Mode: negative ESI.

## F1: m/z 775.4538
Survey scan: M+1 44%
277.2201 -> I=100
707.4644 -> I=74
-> Tentative composition C41H69NaO10P-. This ion alone may not settle the call. Observed at 545 s. CE 30.

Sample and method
Species: Ipomoea batatas
MS platform: Shimadzu LCMS-9030
Preparation in this study: Leaves ground in liquid nitrogen, extracted with 80% ice-cold methanol, sonicated, centrifuged, filtered (0.22 µm). Reversed-phase C18 UHPLC, Shimadzu LCMS-9030 qTOF, negative mode.
Study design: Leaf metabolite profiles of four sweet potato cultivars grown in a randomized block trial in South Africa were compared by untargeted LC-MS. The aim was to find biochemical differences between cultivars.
Method: reversed-phase C18, negative mode, Shimadzu LCMS-9030 qTOF
Strain: Atacama
Extract: 80% methanol
Material: leaves
Study: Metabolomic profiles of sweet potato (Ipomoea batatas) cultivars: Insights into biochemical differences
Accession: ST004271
